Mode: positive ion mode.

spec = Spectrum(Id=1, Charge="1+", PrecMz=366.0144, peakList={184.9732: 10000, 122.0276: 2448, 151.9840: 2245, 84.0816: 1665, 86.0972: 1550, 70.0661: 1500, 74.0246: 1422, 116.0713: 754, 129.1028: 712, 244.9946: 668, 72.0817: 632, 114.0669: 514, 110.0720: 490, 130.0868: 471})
By mass alone: 116.0713 C5H10NO2+, 114.0669 C4H8N3O+, 86.0972 C5H12N+, 84.0816 C5H10N+, 74.0246 C2H4NO2+, 72.0817 C4H10N+, 70.0661 C4H8N+. Commonly read as 86.0972 (leucine or isoleucine immonium), 84.0816 (lysine or pipecolate immonium), 70.0661 (proline immonium), though other structures fit. Ranked ion formulas (unconfirmed): C15H13ClN3O2S2+, score 0.81. The first would be C15H12ClN3O2S2 as [M+H]+. Observed at 605 s.

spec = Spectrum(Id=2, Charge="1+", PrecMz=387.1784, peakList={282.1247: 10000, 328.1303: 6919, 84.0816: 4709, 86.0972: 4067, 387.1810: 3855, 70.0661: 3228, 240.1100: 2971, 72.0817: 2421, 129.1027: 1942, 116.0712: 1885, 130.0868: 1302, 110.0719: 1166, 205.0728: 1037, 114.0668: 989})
By mass alone: 116.0712 C5H10NO2+, 114.0668 C4H8N3O+, 110.0719 C5H8N3+, 86.0972 C5H12N+, 84.0816 C5H10N+, 72.0817 C4H10N+, 70.0661 C4H8N+. Commonly read as 86.0972 (leucine or isoleucine immonium), 84.0816 (lysine or pipecolate immonium), 70.0661 (proline immonium), though other structures fit. Ranked ion formulas (unconfirmed): C18H23N6O4+, score 0.24. Observed at 605 s.

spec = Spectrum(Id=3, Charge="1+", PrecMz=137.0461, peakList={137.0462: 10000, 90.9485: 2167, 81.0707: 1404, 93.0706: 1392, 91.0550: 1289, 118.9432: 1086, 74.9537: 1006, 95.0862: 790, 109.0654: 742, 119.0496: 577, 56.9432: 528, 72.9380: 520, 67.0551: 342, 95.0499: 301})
Best ion formula, uncertain: C5H5N4O+. Observed at 605 s.

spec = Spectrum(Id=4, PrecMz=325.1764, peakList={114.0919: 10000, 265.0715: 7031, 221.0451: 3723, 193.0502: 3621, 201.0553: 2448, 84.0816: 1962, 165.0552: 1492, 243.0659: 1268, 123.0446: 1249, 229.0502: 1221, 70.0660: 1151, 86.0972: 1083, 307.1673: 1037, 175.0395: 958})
Precursor loses H2O to 307.1673. Fragments: 193.0502 C10H9O4+, 114.0919 C6H12NO+, 84.0816 C5H10N+. Best ion formula, uncertain: C16H25N2O5+. Confidence 0.84. Observed at 606 s.

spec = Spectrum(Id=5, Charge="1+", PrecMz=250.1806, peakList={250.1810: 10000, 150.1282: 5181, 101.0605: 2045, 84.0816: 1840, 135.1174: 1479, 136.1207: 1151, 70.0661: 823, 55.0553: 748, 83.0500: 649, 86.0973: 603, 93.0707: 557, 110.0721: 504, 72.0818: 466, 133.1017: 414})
Ion C15H24NO2+, likely [M+H]+ of C15H23NO2; structure open. Confidence 0.80. Observed at 606 s.

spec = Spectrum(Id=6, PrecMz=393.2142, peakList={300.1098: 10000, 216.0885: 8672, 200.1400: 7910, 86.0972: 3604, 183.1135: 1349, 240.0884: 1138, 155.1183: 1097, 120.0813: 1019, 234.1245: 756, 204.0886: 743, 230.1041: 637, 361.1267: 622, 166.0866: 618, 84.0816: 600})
Fragments: 216.0885 C9H14NO5+, 200.1400 C9H18N3O2+. Composition C19H29N4O5+; not identified further. Class: Polypeptides. Confidence 0.95. Observed at 607 s.

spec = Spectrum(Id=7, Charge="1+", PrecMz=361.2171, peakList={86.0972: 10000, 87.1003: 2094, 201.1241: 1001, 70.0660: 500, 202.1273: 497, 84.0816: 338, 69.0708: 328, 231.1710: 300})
Ion C16H30N3O6+, likely [M+H]+ of C16H29N3O6; structure open. The selected precursor is its M+1 isotope peak. Confidence 0.81. Observed at 607 s.

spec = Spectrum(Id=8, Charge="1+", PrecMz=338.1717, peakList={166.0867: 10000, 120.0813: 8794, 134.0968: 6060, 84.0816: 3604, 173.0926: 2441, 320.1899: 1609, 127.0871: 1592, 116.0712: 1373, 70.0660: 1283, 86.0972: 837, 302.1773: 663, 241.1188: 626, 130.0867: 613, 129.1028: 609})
Fragment formulas: 166.0867 C9H12NO2+, 134.0968 C9H12N+, 120.0813 C8H10N+. Ion C16H24N3O5+, likely [M+H]+ of C16H23N3O5; structure open. Confidence 0.87. Observed at 608 s.

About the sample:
Sample origin: Mus musculus
Acquired on: Q-Exactive
Study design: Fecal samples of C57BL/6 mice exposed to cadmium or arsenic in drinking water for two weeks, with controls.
Material: feces
Medium: drinking water
Method: nanoLC Q-Exactive positive DDA
Time: 2 weeks exposure
Strain: C57BL/6
Study: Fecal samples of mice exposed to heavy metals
